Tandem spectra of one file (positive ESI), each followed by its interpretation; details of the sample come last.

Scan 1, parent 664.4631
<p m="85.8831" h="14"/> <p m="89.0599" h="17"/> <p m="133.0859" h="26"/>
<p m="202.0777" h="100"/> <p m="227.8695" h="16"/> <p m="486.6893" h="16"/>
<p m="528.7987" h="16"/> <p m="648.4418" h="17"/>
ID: Tentatively Oxtoxynol-10, CC(C)(C)CC(C)(C)c1ccc(OCCOCCOCCOCCOCCOCCOCCOCCOCCOCCO)cc1 (C34H62O11, [M+NH4]+). Likely class: Benzene and substituted derivatives. This scan alone may not settle the call. (p = 0.56). It comes off at 3.2 min. Energy setting: 21.
Peak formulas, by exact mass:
202.0777 = C16H10+•
133.0859 = C6H13O3+
89.0599 = C4H9O2+
Chance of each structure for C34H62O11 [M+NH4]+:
Oxtoxynol-10, CC(C)(C)CC(C)(C)c1ccc(OCCOCCOCCOCCOCCOCCOCCOCCOCCOCCO)cc1: 0.56
CCCCCCCCc1ccc(OCCOCCOCCOCCOCCOCCOCCOCCOCCOCCO)cc1: 0.06
CCCCCC(C)(C)c1ccc(OCCOCCOCCOCCOCCOCCOCCOCCOCCOCCO)cc1: 0.04
CC(C)(C)c1ccc(OCCOCCOCCOCCOCCOCCOCCOCCOCCOCCO)c(C(C)(C)C)c1: 0.03
other: 0.31

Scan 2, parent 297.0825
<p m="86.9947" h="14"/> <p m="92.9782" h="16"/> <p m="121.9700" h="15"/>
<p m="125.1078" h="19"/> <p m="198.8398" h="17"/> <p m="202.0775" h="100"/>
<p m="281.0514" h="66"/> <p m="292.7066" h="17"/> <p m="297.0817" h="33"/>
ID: Reads as siloxane background ion. This scan alone may not settle the call. (p = 0.93) The spectrum may be mixed. It comes off at 3.2 min. Energy setting: 21.

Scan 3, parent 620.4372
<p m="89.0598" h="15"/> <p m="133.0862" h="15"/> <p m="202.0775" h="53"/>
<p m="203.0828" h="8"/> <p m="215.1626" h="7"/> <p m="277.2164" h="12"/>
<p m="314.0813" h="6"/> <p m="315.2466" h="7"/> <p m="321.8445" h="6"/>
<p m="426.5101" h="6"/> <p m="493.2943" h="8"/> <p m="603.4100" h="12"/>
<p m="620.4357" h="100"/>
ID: Ion formula probably C32H62NO10+. This scan alone may not settle the call. (p = 0.69). It comes off at 3.2 min. Energy setting: 21.
Peak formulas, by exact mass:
620.4357 = C32H62NO10+ precursor
603.4100 = C32H59O10+
277.2164 = C18H29O2+
202.0775 = C16H10+•
133.0862 = C6H13O3+
89.0598 = C4H9O2+
Chance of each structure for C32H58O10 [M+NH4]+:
CCCCCCCCc1ccc(OCCOCCOCCOCCOCCOCCOCCOCCOCCO)cc1: 0.22
other: 0.78

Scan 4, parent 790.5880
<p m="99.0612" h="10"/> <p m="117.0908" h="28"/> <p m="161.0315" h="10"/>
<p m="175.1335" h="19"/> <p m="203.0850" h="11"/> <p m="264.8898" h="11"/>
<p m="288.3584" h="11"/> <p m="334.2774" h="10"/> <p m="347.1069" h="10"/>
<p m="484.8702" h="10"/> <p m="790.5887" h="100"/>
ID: The ion is C39H84NO14+. Likely class: Organooxygen compounds. This scan alone may not settle the call. (p = 0.92). It comes off at 3.2 min. Energy setting: 21.
Peak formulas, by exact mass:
790.5887 = C39H84NO14+ precursor
203.0850 = C16H11+
175.1335 = C9H19O3+
117.0908 = C6H13O2+

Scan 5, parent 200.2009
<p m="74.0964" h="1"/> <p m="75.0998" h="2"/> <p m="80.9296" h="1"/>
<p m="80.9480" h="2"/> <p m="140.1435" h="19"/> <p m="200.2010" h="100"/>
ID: C12H26NO+; most likely C12H25NO as [M+H]+. No structure assigned. (p = 0.81). It comes off at 3.2 min. Energy setting: 21.
Peak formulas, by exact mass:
200.2010 = C12H26NO+ precursor
140.1435 = C9H18N+
74.0964 = C4H12N+

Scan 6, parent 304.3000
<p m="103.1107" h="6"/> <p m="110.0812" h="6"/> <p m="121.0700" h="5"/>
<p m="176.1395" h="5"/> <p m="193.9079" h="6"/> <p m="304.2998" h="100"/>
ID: The ion is C21H38N+. This scan alone may not settle the call. It comes off at 3.2 min. Energy setting: 21.

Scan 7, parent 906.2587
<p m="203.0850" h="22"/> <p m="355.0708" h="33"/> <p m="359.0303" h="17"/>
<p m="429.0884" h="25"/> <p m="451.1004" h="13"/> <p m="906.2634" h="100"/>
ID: Reads as siloxane background ion. This scan alone may not settle the call. (p = 0.93). It comes off at 3.2 min. Energy setting: 21.

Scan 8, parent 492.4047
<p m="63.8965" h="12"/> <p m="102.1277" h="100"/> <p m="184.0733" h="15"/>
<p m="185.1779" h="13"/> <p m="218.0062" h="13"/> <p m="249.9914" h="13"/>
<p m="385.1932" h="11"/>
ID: Ion formula probably C30H54NO4+. This scan alone may not settle the call. (p = 0.72). It comes off at 3.2 min. Energy setting: 21.
Peak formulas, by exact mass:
184.0733 = C9H12O4+•
102.1277 = C6H16N+

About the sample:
Organism or sample type: Homo sapiens; human cytomegalovirus
MS platform: Thermo Orbitrap Exploris 240
Study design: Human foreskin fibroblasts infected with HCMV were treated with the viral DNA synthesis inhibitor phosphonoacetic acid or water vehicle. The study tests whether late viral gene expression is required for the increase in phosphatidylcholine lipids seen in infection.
Dose: 100 ug/mL
Treatment: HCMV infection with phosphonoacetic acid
Time: 72 hours post infection
Method: positive mode, reversed phase C18
Strain: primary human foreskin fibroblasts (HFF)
Material: cultured primary fibroblast cells
Study: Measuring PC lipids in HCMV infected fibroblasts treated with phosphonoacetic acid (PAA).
